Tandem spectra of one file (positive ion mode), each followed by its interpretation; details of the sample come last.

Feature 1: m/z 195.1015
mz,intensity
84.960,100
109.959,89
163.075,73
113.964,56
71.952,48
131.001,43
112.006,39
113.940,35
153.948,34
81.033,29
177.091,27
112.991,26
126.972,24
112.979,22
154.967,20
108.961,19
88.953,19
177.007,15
C11H15O3+; most likely C11H14O3 as [M+H]+. No structure assigned. Some main peaks are unassigned, so the spectrum may be mixed. It comes off at 0.9 min.

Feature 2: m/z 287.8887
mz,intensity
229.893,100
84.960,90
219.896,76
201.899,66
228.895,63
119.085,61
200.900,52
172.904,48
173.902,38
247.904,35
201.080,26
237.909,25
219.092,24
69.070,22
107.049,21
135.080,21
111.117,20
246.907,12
Reads as inorganic or metal-containing ion. It comes off at 1.0 min.

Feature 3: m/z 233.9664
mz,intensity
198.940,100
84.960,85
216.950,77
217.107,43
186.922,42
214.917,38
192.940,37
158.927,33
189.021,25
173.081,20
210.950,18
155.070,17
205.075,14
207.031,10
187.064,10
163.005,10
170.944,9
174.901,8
Reads as inorganic or metal-containing ion. It comes off at 1.0 min.

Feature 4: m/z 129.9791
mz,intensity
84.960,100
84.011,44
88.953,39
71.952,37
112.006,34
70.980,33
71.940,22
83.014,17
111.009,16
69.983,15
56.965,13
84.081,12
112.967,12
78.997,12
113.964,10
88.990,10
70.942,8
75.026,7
No confident match or formula. It comes off at 1.0 min.

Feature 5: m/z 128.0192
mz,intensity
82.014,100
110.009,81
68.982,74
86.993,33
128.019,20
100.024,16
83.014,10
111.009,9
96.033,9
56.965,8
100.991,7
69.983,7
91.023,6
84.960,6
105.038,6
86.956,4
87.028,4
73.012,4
Likely magnesium adduct ion: MgC3H6NO3+. It comes off at 1.0 min.

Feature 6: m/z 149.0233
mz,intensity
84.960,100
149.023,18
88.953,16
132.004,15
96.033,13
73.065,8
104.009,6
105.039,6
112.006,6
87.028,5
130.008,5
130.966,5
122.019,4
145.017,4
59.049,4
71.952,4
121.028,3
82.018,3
Tentative composition C8H5O3+. This scan alone may not settle the call. Some main peaks are unassigned, so the spectrum may be mixed. It comes off at 1.0 min.

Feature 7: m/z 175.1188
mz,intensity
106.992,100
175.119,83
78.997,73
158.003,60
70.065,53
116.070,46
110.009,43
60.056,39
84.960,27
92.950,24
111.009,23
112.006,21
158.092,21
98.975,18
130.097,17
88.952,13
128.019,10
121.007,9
The ion is C6H15N4O2+. Some main peaks are unassigned, so the spectrum may be mixed. It comes off at 1.0 min.

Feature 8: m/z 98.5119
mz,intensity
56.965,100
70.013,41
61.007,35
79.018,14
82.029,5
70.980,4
Not annotated. It comes off at 1.0 min.

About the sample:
Organisms in the study include: Aspergillaceae sp., Meruliaceae sp.
Instrument: Q Exactive Plus
Preparation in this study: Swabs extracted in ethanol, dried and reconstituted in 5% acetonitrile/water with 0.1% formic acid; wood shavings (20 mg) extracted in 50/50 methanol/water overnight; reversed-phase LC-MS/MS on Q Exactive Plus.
Extract: ethanol swab extract
Material: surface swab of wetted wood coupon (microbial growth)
Method: reverse phase LC-MS/MS, Q Exactive Plus
Study: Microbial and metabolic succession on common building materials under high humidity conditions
Keywords: metabolomics, built environment, wood
Repository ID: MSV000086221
